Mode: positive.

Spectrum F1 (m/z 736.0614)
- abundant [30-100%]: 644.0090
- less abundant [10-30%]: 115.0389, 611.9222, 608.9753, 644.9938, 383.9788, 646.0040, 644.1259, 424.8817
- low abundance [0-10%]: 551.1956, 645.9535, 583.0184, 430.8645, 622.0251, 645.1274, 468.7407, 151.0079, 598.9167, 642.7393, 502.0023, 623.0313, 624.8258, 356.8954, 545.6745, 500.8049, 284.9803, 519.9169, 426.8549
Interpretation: Precursor loses C3H9NO2 to 644.9938. Low-mass fragments fit 115.0389 C5H7O3+. No formula scored well. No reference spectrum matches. Retention 3.4 min.

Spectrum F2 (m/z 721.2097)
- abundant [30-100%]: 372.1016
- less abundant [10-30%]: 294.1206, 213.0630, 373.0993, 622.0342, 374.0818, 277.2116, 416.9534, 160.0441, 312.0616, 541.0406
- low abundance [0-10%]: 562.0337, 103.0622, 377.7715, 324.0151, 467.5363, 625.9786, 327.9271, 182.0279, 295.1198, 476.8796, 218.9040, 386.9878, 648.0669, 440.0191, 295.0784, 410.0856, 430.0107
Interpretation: Tentative composition C32H38N6NaO8S2+. Likely class: Peptidomimetics. Retention 3.6 min.
Annotated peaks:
562.0337 C24H17N3NaO8S2+
218.9040 C3NaO6S2+

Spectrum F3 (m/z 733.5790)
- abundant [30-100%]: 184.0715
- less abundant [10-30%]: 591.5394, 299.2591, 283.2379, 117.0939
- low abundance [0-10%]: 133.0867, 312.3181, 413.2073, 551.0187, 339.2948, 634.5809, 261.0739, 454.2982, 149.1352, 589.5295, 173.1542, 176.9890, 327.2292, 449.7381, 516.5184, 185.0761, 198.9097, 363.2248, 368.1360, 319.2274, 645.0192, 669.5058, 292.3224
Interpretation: Tentatively the lipid PC O-32:2 (C40H78NO7P, [M+NH4]+). This scan alone may not settle the call. Retention 8.1 min.
Annotated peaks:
634.5809 C40H76NO4+ (H6NO3P lost)
516.5184 C35H66NO+
283.2379 C16H31N2O2+
173.1542 C10H21O2+

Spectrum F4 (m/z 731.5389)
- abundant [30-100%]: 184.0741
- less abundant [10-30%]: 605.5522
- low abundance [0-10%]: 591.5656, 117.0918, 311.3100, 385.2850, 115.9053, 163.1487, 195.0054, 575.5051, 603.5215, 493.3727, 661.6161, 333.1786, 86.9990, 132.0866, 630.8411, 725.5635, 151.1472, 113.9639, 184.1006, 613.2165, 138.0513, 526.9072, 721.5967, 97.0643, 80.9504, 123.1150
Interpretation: Low-mass fragments fit 163.1487 C12H19+, 117.0918 C6H13O2+. No formula scored well. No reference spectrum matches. Retention 8.2 min.

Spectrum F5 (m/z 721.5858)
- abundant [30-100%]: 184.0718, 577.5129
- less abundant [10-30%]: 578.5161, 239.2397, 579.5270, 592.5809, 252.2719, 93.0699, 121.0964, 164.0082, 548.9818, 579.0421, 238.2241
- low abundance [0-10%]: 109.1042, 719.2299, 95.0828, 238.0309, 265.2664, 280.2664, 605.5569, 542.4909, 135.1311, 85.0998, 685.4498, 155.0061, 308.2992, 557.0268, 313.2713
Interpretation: Tentative composition C39H82N2O7P+. Retention 8.3 min.
Annotated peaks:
542.4909 C36H64NO2+
313.2713 C19H37O3+
184.0718 C5H15NO4P+
121.0964 C4H13N2O2+
93.0699 C7H9+

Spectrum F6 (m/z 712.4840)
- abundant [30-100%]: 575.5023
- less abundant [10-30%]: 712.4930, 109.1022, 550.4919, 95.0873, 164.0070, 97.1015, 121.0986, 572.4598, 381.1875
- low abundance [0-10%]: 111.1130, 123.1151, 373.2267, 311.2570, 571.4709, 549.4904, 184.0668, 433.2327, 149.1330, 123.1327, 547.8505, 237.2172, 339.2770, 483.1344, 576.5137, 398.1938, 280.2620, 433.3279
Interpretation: Tentatively the lipid PE 32:1 (C37H72NO8P, [M+Na]+). The call may need more than this one scan. Retention 8.3 min.
Annotated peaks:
712.4930 precursor
576.5137 C33H71NO4P+
575.5023 C35H68NaO4+
571.4709 C35H64NaO4+
549.4904 C35H65O4+
237.2172 C14H30NaO+
164.0070 C2H8NNaO4P+
149.1330 C11H17+
109.1022 C8H13+
97.1015 C7H13+

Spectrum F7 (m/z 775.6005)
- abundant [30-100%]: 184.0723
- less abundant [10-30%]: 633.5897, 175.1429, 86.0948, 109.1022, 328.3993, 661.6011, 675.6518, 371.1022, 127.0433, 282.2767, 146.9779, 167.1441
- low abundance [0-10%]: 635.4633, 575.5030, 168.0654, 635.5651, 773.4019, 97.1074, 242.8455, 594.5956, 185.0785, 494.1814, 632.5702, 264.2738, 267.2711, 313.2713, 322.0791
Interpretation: Tentative composition C42H84N2O8P+. Retention 8.8 min.
Annotated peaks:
635.4633 C34H68O8P+
313.2713 C19H37O3+
184.0723 C5H15NO4P+
175.1429 C8H19N2O2+
168.0654 C8H10NO3+
167.1441 C11H19O+
109.1022 C8H13+

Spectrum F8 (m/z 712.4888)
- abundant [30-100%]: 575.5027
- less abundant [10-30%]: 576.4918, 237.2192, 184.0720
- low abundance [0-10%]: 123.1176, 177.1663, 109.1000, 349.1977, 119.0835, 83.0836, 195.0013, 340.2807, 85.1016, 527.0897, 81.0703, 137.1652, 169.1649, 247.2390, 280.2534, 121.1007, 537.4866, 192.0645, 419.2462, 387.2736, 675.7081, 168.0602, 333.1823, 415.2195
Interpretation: Tentative composition C39H71NO8P+. Likely class: Glycerophospholipids. Retention 9.1 min.
Annotated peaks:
575.5027 C37H67O4+
537.4866 C34H65O4+
349.1977 C27H25+
192.0645 C10H10NO3+
184.0720 C5H15NO4P+
123.1176 C9H15+
121.1007 C9H13+
109.1000 C8H13+
85.1016 C6H13+
81.0703 C6H9+

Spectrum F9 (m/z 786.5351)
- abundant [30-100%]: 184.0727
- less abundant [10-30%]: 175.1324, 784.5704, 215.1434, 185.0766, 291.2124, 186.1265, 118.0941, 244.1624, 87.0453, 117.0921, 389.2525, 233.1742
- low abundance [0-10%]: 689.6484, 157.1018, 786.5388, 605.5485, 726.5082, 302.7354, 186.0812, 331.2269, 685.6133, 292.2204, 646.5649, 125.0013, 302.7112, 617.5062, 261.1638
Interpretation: Low-mass fragments fit 157.1018 C12H13+, 117.0921 C6H13O2+, 87.0453 C4H7O2+. No formula scored well. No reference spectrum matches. Retention 9.9 min.

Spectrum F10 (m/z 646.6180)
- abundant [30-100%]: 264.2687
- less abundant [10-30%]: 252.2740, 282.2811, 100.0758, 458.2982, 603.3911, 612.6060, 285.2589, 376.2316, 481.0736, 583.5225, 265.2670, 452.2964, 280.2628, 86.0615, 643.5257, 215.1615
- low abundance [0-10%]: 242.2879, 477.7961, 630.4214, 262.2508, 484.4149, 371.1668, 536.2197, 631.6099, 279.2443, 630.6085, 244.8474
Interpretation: Tentatively the lipid Cer 42:3;O2 (C42H79NO3, [M+H]+). Retention 12.8 min.
Annotated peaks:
285.2589 C21H33+
282.2811 C18H36NO+
280.2628 C18H34NO+
264.2687 C18H34N+
262.2508 C18H32N+
100.0758 C5H10NO+

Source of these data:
Study organism: Homo sapiens
Mass spectrometer: maXis
Preparation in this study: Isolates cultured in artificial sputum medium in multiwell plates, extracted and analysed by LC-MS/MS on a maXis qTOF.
Material: culture
Medium: artificial sputum medium
Dataset: CF Strains ASM Media
Repository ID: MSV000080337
